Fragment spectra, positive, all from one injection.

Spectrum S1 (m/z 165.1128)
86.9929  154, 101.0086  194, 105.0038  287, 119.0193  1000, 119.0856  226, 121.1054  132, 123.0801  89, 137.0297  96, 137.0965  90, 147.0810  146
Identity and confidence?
Tentative composition C7H17O4+. This spectrum alone may not be enough to confirm it. Much of the strong signal is not assigned to this ion. Observed at 7.6 min.

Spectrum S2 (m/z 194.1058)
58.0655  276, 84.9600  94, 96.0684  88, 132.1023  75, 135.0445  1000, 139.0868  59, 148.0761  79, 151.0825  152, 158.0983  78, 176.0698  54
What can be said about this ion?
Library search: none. No formula scored well. Fragments with one fitting formula: 139.0868 C7H11N2O+, 58.0655 C3H8N+. Observed at 7.6 min.

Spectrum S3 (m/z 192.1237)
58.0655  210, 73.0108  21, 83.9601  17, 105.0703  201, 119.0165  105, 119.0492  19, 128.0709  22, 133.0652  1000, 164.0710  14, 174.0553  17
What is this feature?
Tentative composition C8H18NO4+. This spectrum alone may not be enough to confirm it. Observed at 7.6 min.

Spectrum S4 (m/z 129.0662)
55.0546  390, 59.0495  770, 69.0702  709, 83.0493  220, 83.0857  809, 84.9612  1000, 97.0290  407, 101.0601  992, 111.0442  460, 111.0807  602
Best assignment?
Composition C5H9N2O2+; not identified further. Observed at 7.6 min.

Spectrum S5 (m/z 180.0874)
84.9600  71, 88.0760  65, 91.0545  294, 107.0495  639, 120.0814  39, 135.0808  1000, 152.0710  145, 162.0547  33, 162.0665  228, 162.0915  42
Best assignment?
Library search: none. No formula scored well. Fragments with one fitting formula: 88.0760 C4H10NO+. Observed at 7.6 min.

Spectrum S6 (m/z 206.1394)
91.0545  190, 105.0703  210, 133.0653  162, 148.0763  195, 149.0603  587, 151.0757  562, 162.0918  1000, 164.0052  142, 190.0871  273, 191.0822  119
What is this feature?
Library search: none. No formula scored well. Observed at 7.6 min.

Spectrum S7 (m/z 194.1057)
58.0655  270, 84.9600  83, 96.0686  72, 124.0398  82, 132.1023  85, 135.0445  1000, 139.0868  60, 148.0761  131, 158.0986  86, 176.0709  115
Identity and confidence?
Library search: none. No formula scored well. Fragments with one fitting formula: 139.0868 C7H11N2O+, 124.0398 C6H6NO2+, 58.0655 C3H8N+. Observed at 7.7 min.

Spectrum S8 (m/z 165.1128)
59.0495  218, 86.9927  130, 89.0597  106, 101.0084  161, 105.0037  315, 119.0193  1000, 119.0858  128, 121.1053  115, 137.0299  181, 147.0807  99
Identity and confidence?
Tentative composition C7H17O4+. This spectrum alone may not be enough to confirm it. Much of the strong signal is not assigned to this ion. Observed at 7.7 min.

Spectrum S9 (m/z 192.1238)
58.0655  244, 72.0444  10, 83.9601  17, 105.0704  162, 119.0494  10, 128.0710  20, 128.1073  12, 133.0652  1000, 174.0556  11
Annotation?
Tentative composition C8H18NO4+. This spectrum alone may not be enough to confirm it. Observed at 7.7 min.

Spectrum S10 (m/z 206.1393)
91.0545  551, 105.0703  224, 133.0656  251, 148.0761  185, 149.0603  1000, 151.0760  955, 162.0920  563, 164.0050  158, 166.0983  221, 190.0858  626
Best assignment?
Tentative composition C9H20NO4+. This spectrum alone may not be enough to confirm it. Much of the strong signal is not assigned to this ion. Observed at 7.7 min.

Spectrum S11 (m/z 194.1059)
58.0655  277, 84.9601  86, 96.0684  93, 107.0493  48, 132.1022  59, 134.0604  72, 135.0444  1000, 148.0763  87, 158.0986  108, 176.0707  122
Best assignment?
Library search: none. No formula scored well. Fragments with one fitting formula: 58.0655 C3H8N+. Observed at 7.7 min.

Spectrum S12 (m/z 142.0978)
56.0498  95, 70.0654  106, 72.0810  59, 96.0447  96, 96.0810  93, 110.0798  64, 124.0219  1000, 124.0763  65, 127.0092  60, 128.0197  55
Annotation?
Tentative composition C6H12N3O+. Possibly formed in the source. Observed at 7.7 min.

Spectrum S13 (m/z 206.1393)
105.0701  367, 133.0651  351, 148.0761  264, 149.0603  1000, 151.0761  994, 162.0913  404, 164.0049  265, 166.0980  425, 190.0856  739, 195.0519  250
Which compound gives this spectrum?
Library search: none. No formula scored well. Observed at 7.8 min.

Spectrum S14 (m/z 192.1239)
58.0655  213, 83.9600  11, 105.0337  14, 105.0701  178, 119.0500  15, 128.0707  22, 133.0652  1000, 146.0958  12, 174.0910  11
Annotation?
Tentative composition C8H18NO4+. This spectrum alone may not be enough to confirm it. Observed at 7.8 min.

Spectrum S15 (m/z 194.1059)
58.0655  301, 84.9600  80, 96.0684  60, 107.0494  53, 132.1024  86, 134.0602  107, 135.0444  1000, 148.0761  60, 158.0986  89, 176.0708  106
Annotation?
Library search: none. No formula scored well. Fragments with one fitting formula: 58.0655 C3H8N+. Observed at 7.8 min.

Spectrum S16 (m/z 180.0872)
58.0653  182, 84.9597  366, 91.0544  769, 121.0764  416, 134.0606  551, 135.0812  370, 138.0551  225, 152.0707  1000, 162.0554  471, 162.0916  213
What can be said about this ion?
Tentative composition C6H14NO5+. This spectrum alone may not be enough to confirm it. Observed at 7.8 min.

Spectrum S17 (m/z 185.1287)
111.0444  1000 [C6H7O2+ (C3H10N2 lost)], 121.0764  482 [C7H9N2+ (C2H8O2 lost)], 121.1016  199, 123.0444  237, 125.0600  225 [C7H9O2+ (C2H8N2 lost)], 137.0604  411, 139.0760  199 [C8H11O2+ (CH6N2 lost)], 149.0602  329, 167.0536  341, 185.1296  261 [C9H17N2O2+ (precursor)]
Annotation?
C9H17N2O2+; most likely C9H16N2O2 as [M+H]+. No structure assigned. Confidence 0.71. Observed at 7.8 min.

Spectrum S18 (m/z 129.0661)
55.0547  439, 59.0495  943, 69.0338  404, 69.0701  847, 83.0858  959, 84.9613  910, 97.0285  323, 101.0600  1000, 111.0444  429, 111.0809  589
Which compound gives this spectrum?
Composition C5H9N2O2+; not identified further. Observed at 7.8 min.

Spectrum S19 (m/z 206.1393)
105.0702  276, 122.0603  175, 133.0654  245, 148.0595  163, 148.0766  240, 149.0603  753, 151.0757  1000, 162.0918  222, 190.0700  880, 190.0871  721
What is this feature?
Tentative composition C9H20NO4+. This spectrum alone may not be enough to confirm it. Much of the strong signal is not assigned to this ion. Observed at 7.8 min.

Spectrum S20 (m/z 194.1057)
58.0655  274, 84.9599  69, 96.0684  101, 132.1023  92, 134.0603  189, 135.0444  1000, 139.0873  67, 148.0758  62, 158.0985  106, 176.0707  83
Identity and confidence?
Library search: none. No formula scored well. Fragments with one fitting formula: 148.0758 C9H10NO+, 139.0873 C7H11N2O+, 58.0655 C3H8N+. Observed at 7.8 min.

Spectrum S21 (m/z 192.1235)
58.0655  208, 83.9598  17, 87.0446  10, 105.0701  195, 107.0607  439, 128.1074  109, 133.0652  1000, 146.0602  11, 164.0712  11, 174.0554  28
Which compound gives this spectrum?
Tentative composition C8H18NO4+. This spectrum alone may not be enough to confirm it. Observed at 7.8 min.

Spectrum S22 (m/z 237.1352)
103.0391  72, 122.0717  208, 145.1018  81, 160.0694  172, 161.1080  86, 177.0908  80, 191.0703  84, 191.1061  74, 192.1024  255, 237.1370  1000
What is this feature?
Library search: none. No formula scored well. Fragments with one fitting formula: 161.1080 C10H13N2+, 145.1018 C11H13+, 122.0717 C6H8N3+, 103.0391 C4H7O3+. Observed at 7.9 min.

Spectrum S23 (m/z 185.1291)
111.0445  1000 [C6H7O2+ (C3H10N2 lost)], 121.0655  212 [C8H9O+ (CH8N2O lost)], 121.1019  200, 123.0446  271, 125.0602  285 [C7H9O2+ (C2H8N2 lost)], 137.0602  469, 139.0758  208 [C8H11O2+ (CH6N2 lost)], 149.0602  488, 167.0536  304, 185.1285  428 [C9H17N2O2+ (precursor)]
Best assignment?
Tentative composition C9H17N2O2+. Confidence 0.89. Observed at 7.9 min.

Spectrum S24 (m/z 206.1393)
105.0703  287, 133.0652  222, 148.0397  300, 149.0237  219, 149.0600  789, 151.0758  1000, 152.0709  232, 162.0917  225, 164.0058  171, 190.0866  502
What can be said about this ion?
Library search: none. No formula scored well. Observed at 7.9 min.

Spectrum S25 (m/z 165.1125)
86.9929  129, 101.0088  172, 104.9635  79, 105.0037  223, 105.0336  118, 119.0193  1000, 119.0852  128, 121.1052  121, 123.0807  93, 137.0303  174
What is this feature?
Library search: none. No formula scored well. Observed at 7.9 min.

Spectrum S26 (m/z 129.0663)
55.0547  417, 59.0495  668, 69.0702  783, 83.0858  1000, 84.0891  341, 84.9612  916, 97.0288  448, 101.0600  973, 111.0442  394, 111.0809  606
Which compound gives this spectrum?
Composition C5H9N2O2+; not identified further. Observed at 7.9 min.

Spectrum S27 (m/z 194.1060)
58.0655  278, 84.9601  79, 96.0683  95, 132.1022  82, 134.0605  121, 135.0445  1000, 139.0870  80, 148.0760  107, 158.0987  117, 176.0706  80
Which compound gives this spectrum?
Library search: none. No formula scored well. Fragments with one fitting formula: 139.0870 C7H11N2O+, 58.0655 C3H8N+. Observed at 7.9 min.

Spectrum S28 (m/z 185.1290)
97.0650  214 [C6H9O+ (C3H8N2O lost)], 111.0444  1000 [C6H7O2+ (C3H10N2 lost)], 121.1016  232, 123.0443  280, 125.0601  332 [C7H9O2+ (C2H8N2 lost)], 137.0601  376, 139.0762  282 [C8H11O2+ (CH6N2 lost)], 149.0600  513, 167.0540  439, 185.1287  385 [C9H17N2O2+ (precursor)]
What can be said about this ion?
Tentative composition C9H17N2O2+. Confidence 0.89. Observed at 7.9 min.

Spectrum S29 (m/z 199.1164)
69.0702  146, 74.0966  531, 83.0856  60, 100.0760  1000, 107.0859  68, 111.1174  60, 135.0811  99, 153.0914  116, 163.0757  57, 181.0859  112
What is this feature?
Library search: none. No formula scored well. Fragments with one fitting formula: 111.1174 C8H15+, 107.0859 C8H11+, 100.0760 C5H10NO+, 83.0856 C6H11+, 74.0966 C4H12N+, 69.0702 C5H9+. Observed at 7.9 min.

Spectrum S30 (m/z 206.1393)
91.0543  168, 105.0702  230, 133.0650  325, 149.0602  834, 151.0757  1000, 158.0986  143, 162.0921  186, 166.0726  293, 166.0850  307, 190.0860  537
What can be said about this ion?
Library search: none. No formula scored well. Observed at 7.9 min.

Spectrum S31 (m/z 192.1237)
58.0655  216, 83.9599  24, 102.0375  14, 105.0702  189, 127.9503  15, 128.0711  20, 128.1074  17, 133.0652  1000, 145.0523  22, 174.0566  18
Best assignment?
Tentative composition C8H18NO4+. This spectrum alone may not be enough to confirm it. Observed at 7.9 min.

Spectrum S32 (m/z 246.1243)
81.0452  126 [C4H5N2+], 85.0287  452 [C4H5O2+], 120.0812  595 [C8H10N+], 156.1028  208, 167.0184  123, 187.0996  1000 [C12H13NO+•], 193.0347  120, 200.0711  144 [C12H10NO2+ (CH6N2 lost)], 228.0656  148, 228.1234  575
Identity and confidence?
Tentative composition C13H16N3O2+. This spectrum alone may not be enough to confirm it. Confidence 0.57. Observed at 8.0 min.
Ranked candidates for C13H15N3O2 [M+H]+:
4-Acetamidoantipyrine, CC(=O)Nc1c(C)n(C)n(-c2ccccc2)c1=O (45%)
not listed (55%)

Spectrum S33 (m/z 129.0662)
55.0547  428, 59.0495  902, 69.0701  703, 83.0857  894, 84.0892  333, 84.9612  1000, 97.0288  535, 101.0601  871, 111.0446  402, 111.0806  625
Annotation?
Composition C5H9N2O2+; not identified further. Observed at 8.0 min.

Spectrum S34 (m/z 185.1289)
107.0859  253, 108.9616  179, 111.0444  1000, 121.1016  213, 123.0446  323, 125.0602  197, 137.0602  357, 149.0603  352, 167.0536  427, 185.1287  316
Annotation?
Tentative composition C9H17N2O2+. Observed at 8.0 min.

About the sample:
Instrument: Q Exactive
Preparation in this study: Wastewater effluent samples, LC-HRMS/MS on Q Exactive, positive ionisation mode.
Material: wastewater effluent
Method: positive mode LC-MS/MS Q Exactive
Dataset: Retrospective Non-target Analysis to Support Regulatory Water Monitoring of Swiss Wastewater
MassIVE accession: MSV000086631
